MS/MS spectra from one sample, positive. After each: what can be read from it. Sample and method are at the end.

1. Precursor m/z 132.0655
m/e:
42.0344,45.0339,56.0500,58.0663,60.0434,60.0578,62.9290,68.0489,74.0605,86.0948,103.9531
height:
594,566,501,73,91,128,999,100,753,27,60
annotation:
C2H4N+ loss of C3H6O3,C2H5O+ loss of C3H5NO2,C3H6N+ loss of C2H4O3,-,C2H6NO+ loss of C3H4O2,-,-,C4H6N+ loss of CH2O2 + H2O,C3H8NO+ loss of C2H2O2,-,-
-> C5H10NO3+; most likely C5H9NO3 as [M+H]+. No structure assigned. It comes off at 42.1 min.

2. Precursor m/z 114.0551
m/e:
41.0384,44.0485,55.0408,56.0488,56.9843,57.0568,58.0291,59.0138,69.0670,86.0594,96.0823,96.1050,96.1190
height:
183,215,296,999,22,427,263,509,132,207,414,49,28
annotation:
C3H5+ loss of C2H3NO2,C2H6N+ loss of C3H2O2,-,C3H6N+ loss of C2H2O2,-,-,C2H4NO+ loss of C3H4O,-,-,C4H8NO+ loss of CO,-,-,-
-> C5H8NO2+; most likely C5H7NO2 as [M+H]+. No structure assigned. It comes off at 42.1 min.
Candidates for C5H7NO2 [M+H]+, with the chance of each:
  N-Methylsuccinimide, CN1C(=O)CCC1=O (0.17)
  2-ethylidene-1,3-oxazolidin-4-one, CC=C1NC(=O)CO1 (0.03)
  not listed (0.80)

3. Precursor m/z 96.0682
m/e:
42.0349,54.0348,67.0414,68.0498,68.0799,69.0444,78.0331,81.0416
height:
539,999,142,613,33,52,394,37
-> By mass alone: 69.0444 C3H5N2+, 68.0498 C4H6N+, 54.0348 C3H4N+. It comes off at 42.1 min.

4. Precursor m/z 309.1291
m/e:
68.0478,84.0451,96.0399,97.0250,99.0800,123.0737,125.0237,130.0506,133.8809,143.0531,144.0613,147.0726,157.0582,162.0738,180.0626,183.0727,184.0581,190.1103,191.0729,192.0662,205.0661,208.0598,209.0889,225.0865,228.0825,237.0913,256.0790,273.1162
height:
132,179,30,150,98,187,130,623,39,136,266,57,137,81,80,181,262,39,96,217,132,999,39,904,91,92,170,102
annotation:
-,C4H6NO+,-,-,C6H11O+,-,C6H5O3+,C5H8NO3+,-,-,-,-,-,-,-,-,-,-,-,C10H10NO3+,-,C10H10NO4+,-,C10H13N2O4+ loss of CH8O4,-,-,-,-
-> Composition C11H21N2O8+; not identified further. A better scan would help confirm this. It comes off at 42.1 min.

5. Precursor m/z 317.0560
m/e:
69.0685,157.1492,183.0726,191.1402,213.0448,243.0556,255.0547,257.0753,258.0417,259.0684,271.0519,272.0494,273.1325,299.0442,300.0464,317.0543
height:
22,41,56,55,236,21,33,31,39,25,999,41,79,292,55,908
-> Losses from the precursor: H2O to 299.0442. Formula candidates: C15H10FN2O5+, score 0.58. If right, neutral C15H9FN2O5, [M+H]+. If C15H10FN2O5+: fragment formulas: 299.0442 C15H8FN2O4+, 271.0519 C14H8FN2O3+, 213.0448 C12H6FN2O+. It comes off at 42.2 min.

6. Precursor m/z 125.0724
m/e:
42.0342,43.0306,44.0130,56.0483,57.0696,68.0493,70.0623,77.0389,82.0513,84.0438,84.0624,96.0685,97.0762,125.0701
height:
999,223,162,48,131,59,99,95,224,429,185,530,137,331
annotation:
C2H4N+ loss of C4H5NO,-,CH2NO+ loss of C5H7N,-,C4H9+ loss of C2N2O,C4H6N+ loss of C2H3NO,-,-,-,C4H6NO+ loss of C2H3N,-,-,C5H9N2+ loss of CO,C6H9N2O+ (precursor)
-> Ion formula probably C6H9N2O+. It comes off at 42.2 min.

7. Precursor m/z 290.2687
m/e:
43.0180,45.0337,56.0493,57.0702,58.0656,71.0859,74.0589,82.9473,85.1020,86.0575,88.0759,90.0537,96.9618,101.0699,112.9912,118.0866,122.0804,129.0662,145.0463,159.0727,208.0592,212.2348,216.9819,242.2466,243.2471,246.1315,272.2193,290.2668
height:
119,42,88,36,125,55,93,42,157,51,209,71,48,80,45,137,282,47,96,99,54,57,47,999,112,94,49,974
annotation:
C2H3O+,C2H5O+,C3H6N+,-,C3H8N+,C5H11+,C3H8NO+,-,C6H13+,-,C4H10NO+,-,-,-,-,C5H12NO2+,C4H12NO3+,-,-,-,-,-,-,C15H32NO+ loss of CH4O2,-,-,-,C16H36NO3+ (precursor)
-> C16H36NO3+; most likely C16H35NO3 as [M+H]+. No structure assigned. It comes off at 42.3 min.
Candidates, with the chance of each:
  hydroxyhexadecanoate, CCCCCCCCCCCCCCC(O)C(=O)O as [M+NH4]+ (0.06)
  N,N-bis(2-hydroxyethyl)dodecan-1-amine oxide, CCCCCCCCCCCC[N+]([O-])(CCO)CCO as [M+H]+ (0.03)
  16-hydroxypalmitic acid, O=C(O)CCCCCCCCCCCCCCCO as [M+NH4]+ (0.03)
  not listed (0.88)

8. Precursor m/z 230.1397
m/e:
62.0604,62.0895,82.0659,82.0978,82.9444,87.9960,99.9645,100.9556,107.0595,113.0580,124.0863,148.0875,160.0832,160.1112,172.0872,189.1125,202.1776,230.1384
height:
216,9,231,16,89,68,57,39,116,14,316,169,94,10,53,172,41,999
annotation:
-,-,C5H8N+,-,-,-,-,-,C6H7N2+,-,C6H10N3+,C8H10N3+ loss of C4H6N2,-,-,C10H10N3+ loss of C2H6N2,C10H13N4+ loss of C2H3N,-,C12H16N5+ (precursor)
-> Composition C12H16N5+; not identified further. Likely class: Diazines. A better scan would help confirm this. It comes off at 42.3 min.

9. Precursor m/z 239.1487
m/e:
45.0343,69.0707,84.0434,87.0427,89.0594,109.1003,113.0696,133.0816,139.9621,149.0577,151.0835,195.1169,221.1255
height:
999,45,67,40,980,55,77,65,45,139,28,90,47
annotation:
C2H5O+,C5H9+,-,-,C4H9O2+ (piece *CCOCCO),C8H13+,-,-,-,-,-,-,-
-> Likely pentaethylene glycol, OCCOCCOCCOCCOCCO (C10H22O6, [M+H]+). Likely class: Organooxygen compounds. A better scan would help confirm this. It comes off at 42.3 min.
Candidates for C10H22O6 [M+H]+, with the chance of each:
  pentaethylene glycol, OCCOCCOCCOCCOCCO (0.75)
  not listed (0.25)

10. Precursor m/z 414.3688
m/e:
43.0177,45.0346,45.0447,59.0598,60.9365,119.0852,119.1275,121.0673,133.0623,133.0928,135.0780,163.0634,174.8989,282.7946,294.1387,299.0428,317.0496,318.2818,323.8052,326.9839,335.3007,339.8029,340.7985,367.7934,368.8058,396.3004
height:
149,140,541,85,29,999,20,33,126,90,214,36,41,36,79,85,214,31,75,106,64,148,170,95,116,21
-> By mass alone: 119.0852 C9H11+, 59.0598 C2H7N2+, 43.0177 C2H3O+. Formula candidates: C23H48N3O3+, score 0.19. It comes off at 42.4 min.

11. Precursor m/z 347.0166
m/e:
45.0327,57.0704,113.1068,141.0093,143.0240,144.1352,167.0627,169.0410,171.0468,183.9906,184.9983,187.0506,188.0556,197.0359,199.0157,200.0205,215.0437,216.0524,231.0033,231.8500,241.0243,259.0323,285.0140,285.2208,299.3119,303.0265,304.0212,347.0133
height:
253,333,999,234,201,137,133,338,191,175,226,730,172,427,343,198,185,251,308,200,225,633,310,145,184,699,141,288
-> Losses from the precursor: CO2 to 303.0265. By mass alone: 113.1068 C6H13N2+, 57.0704 C4H9+, 45.0327 C2H5O+. It comes off at 42.4 min.

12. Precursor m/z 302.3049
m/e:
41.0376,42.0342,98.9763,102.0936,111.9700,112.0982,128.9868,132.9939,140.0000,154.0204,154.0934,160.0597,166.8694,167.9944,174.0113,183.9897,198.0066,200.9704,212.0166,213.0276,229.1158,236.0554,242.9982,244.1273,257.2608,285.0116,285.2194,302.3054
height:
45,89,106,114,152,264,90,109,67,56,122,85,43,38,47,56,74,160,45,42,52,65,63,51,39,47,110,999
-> Ion formula probably C18H40NO2+. Much of the strong signal is not assigned to this ion. It comes off at 42.4 min.

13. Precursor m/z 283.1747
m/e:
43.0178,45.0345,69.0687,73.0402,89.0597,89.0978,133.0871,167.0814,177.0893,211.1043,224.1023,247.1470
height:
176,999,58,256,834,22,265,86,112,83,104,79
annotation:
C2H3O+,C2H5O+,-,-,C4H9O2+,-,-,-,-,-,-,-
-> Tentatively Hexaethylene glycol, OCCOCCOCCOCCOCCOCCO (C12H26O7, [M+H]+). Likely class: Organooxygen compounds. A better scan would help confirm this. It comes off at 42.5 min.
Candidates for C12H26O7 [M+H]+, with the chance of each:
  Hexaethylene glycol, OCCOCCOCCOCCOCCOCCO (0.68)
  not listed (0.32)

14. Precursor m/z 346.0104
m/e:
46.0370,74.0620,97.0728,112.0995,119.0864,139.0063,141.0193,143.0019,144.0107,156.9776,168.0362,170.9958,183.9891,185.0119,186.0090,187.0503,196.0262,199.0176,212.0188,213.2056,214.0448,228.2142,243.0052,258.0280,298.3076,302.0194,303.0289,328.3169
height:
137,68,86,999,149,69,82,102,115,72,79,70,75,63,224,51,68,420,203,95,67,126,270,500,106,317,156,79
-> Losses from the precursor: CO2 to 302.0194. By mass alone: 119.0864 C9H11+. It comes off at 42.5 min.

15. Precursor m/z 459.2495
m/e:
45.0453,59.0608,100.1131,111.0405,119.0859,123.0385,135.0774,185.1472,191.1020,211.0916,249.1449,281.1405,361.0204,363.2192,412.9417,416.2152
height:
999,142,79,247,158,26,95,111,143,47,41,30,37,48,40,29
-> By mass alone: 119.0859 C9H11+, 59.0608 C2H7N2+. It comes off at 42.5 min.

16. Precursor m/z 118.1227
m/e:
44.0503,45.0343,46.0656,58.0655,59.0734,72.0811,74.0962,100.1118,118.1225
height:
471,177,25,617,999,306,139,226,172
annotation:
C2H6N+ loss of C4H10O,C2H5O+ loss of C4H11N,-,C3H8N+ loss of C3H8O,-,C4H10N+ loss of C2H6O,C4H12N+ loss of C2H4O,C6H14N+ loss of H2O,C6H16NO+ (precursor)
-> Likely N,N-Diethylethanolamine, CCN(CC)CCO (C6H15NO, [M+H]+). Likely class: Organonitrogen compounds. It comes off at 42.6 min.
Candidates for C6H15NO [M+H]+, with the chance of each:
  N,N-Diethylethanolamine, CCN(CC)CCO (0.80)
  not listed (0.20)

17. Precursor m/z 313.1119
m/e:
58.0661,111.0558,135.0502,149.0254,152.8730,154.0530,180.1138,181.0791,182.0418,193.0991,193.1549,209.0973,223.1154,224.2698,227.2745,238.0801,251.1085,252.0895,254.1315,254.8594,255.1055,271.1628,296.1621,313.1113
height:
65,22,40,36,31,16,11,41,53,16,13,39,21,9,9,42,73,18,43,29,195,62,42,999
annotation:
C3H8N+,C5H7N2O+,-,-,-,-,C9H14N3O+,-,-,-,-,-,C8H16N4NaO2+ loss of C2H2O4,-,-,C8H13N3NaO4+ loss of C2H5NO2,-,-,-,-,C8H16N4NaO4+ loss of C2H2O2,-,-,C10H18N4NaO6+ (precursor)
-> Ion formula probably C10H18N4NaO6+. A better scan would help confirm this. It comes off at 42.7 min.
Candidates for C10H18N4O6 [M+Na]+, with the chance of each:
  Argininosuccinic acid, N=C(NCCCC(N)C(=O)O)NC(CC(=O)O)C(=O)O (0.18)
  NC(=O)CN(CCN(CC(N)=O)CC(=O)O)CC(=O)O (0.08)
  not listed (0.74)

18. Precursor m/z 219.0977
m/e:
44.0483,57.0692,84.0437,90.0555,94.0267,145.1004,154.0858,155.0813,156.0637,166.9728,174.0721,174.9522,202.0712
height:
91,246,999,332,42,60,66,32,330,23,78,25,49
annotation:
-,C4H9+,C4H6NO+,C3H8NO2+,-,-,-,-,-,-,-,-,C8H12NO5+ loss of NH3
-> Likely CC(NC(=O)CCC(N)C(=O)O)C(=O)O (C8H14N2O5, [M+H]+). It comes off at 42.7 min.
Candidates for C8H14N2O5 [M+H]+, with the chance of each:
  CC(NC(=O)CCC(N)C(=O)O)C(=O)O (0.78)
  not listed (0.22)

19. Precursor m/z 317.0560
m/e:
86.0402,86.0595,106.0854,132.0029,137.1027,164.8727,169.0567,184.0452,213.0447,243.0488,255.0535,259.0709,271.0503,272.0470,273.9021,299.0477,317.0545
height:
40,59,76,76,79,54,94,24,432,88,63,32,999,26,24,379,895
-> Losses from the precursor: CH2O2 to 271.0503. By mass alone: 106.0854 C4H12NO2+, 86.0595 C4H8NO+. It comes off at 42.8 min.

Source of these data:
Species: Homo sapiens
Acquired on: 6545 Q-TOF LC/MS
Run details: dose: 8 uL injection
Title: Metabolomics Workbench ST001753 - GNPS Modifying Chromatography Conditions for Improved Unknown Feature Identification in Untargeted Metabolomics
